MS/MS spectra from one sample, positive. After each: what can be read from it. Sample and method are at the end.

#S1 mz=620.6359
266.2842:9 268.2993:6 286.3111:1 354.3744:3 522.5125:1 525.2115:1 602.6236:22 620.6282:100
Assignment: Losses from the precursor: H2O to 602.6236. Tentative formulas, best first: C41H82NO2+ (60% of fragment height). If C41H82NO2+: fragments: 602.6236 C41H80NO+, 354.3744 C23H48NO+, 286.3111 C18H40NO+, 268.2993 C18H38N+, 266.2842 C18H36N+. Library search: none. RT = 8.7 min

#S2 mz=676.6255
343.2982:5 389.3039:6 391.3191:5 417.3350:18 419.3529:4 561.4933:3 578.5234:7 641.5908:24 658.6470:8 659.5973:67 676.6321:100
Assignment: Losses from the precursor: NH3 to 659.5973, H2O + NH3 to 641.5908. Tentative formulas, best first: C43H82NO4+ (49% of fragment height). The first would be C43H78O4 as [M+NH4]+. If C43H82NO4+: assigned ions: 659.5973 C43H79O4+, 641.5908 C43H77O3+, 419.3529 C27H47O3+, 391.3191 C25H43O3+, 343.2982 C24H39O+. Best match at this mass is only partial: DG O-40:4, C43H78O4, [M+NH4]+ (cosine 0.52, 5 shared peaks). RT = 8.8 min

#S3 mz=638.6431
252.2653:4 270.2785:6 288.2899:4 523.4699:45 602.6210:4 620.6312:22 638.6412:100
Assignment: Best ion formula, uncertain: C41H84NO3+. RT = 8.9 min

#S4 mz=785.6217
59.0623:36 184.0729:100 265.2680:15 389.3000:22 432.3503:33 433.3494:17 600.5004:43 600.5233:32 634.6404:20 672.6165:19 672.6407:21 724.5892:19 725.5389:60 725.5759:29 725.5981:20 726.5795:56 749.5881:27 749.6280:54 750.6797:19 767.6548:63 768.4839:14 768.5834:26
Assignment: Tentatively the lipid PC O-36:4 (C44H82NO7P, [M+NH4]+). A better scan would help confirm this. Estimated probability 0.69. RT = 8.9 min.
Assigned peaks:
  184.0729 C5H15NO4P+
  432.3503 C27H46NO3+
  724.5892 C42H81N2O5P+•
  725.5389 C41H76NO7P+•
  725.5759 C42H80NO6P+•
  725.5981 C42H82N2O5P+ (C2H4O2 lost)
  726.5795 C42H81NO6P+ (C2H5NO lost)

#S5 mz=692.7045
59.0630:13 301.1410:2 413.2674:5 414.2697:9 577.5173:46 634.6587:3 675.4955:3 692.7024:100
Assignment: Best ion formula, uncertain: C44H90N3O2+. Another ion of the same compound would help confirm this. RT = 8.9 min

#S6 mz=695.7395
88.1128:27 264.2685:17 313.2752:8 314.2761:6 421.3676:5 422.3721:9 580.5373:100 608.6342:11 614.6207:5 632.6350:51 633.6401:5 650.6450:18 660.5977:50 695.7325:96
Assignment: Likely inorganic or metal-containing ion. Estimated probability 0.80. RT = 8.9 min

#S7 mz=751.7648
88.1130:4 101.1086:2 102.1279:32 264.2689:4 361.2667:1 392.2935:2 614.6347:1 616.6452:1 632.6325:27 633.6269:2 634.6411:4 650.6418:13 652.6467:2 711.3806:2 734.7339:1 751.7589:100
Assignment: Small ions: 102.1279 C6H16N+, 88.1130 C5H14N+. Tentative formulas, best first: C48H99N2O3+ (51% of fragment height). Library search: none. RT = 8.9 min

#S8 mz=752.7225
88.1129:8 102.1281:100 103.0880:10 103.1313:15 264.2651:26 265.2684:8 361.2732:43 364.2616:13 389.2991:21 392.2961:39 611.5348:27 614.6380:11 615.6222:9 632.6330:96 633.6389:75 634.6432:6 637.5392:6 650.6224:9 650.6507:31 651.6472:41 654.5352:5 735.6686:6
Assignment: Small ions: 102.1281 C6H16N+, 88.1129 C5H14N+. Formula: undetermined. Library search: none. RT = 8.9 min

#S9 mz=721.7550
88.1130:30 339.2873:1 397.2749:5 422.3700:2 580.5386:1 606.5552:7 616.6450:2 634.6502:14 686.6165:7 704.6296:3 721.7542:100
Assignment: Small ions: 88.1130 C5H14N+. Tentative formulas, best first: C47H97N2O2+ (31% of fragment height). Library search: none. RT = 8.9 min

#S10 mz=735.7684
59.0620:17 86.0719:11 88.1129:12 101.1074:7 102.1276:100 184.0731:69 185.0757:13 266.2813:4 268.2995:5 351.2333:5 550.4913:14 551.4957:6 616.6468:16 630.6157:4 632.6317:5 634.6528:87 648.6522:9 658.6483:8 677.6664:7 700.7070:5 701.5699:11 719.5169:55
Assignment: Small ions: 102.1276 C6H16N+, 101.1074 C5H13N2+, 88.1129 C5H14N+. Formula: undetermined. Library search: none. RT = 9.0 min

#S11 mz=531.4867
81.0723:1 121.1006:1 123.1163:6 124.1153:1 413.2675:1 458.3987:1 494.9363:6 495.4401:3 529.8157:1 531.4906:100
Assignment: Small ions: 123.1163 C9H15+, 121.1006 C9H13+. Formula: undetermined. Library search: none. RT = 9.1 min

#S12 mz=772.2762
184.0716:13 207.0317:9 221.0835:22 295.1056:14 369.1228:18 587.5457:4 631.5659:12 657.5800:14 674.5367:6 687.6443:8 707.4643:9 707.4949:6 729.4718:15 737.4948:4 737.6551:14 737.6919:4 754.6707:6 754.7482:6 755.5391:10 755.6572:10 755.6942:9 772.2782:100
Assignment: Likely siloxane background ion. A better scan would help confirm this. Estimated probability 0.93. RT = 9.1 min

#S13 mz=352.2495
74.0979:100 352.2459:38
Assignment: The ion is C20H34NO4+. A better scan would help confirm this. RT = 9.1 min

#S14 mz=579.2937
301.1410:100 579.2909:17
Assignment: [2M+Na]+ of C16H22O4; a weak lead is Dibutyl phthalate, CCCCOC(=O)c1ccccc1C(=O)OCCCC or something close to it. Another ion of the same compound would help confirm this. Estimated probability 0.50. RT = 9.1 min.
Assigned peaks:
  301.1410 C16H22NaO4+
  579.2909 precursor

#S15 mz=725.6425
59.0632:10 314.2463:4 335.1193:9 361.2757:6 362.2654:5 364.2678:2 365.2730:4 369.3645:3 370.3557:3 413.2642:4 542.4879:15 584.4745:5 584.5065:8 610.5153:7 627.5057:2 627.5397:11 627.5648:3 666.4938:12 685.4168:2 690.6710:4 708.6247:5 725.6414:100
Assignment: The ion is C43H85N2O6+. Another ion of the same compound would help confirm this. RT = 9.1 min

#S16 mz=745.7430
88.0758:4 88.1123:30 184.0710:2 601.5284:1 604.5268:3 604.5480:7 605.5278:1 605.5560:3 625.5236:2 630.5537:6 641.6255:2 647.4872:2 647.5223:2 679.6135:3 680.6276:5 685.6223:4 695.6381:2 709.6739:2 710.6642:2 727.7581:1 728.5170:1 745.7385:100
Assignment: Small ions: 88.1123 C5H14N+, 88.0758 C4H10NO+. Formula: undetermined. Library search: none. RT = 9.2 min

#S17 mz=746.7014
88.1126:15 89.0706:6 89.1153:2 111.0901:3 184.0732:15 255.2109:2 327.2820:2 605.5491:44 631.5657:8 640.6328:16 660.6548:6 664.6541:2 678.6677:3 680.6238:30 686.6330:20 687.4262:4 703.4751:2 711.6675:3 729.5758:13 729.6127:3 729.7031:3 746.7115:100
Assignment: Small ions: 89.0706 C3H9N2O+, 88.1126 C5H14N+. Formula: undetermined. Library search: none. RT = 9.2 min

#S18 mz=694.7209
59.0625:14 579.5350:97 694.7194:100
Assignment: Likely inorganic or metal-containing ion. Estimated probability 0.80. RT = 9.3 min

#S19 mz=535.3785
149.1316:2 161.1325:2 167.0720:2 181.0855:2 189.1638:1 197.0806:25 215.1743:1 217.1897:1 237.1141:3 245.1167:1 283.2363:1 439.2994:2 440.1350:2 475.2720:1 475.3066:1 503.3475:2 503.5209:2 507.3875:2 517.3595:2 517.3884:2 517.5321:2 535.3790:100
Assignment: Small ions: 161.1325 C12H17+. Formula: undetermined. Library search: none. RT = 9.4 min

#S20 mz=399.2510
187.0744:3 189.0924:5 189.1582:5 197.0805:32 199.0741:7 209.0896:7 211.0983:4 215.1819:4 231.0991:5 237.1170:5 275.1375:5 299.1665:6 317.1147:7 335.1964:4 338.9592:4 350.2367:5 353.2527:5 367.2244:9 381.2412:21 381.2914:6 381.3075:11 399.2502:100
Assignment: Best ion formula, uncertain: C18H40O7P+. A better scan would help confirm this. RT = 9.5 min

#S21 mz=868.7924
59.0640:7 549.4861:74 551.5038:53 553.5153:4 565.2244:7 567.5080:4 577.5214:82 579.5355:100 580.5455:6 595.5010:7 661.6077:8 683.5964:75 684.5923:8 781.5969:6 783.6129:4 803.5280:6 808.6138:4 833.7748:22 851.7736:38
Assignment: Best ion formula, uncertain: C53H106NO7+. A better scan would help confirm this. RT = 9.6 min

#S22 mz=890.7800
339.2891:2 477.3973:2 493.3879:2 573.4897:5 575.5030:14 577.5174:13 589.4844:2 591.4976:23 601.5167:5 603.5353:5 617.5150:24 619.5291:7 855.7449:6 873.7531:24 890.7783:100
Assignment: Best ion formula, uncertain: C55H104NO7+. RT = 9.6 min.
Assigned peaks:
  339.2891 C21H39O3+
  493.3879 C30H53O5+
  573.4897 C37H65O4+
  575.5030 C37H67O4+
  577.5174 C37H69O4+
  589.4844 C37H65O5+
  591.4976 C37H67O5+
  601.5167 C39H69O4+
  603.5353 C39H71O4+
  617.5150 C39H69O5+
  619.5291 C39H71O5+
  855.7449 C55H99O6+ (H2O + NH3 lost)
  873.7531 C55H101O7+ (NH3 lost)
  890.7783 precursor

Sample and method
Organism: Mus musculus
Sample: material: macrophages; method: QTOF positive mode; genotype: wild type; treatment: BSA (control)
Data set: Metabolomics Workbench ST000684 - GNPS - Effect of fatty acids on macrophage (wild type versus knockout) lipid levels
Keywords: Metabolomics Workbench, ST000684, MS analysis
Repository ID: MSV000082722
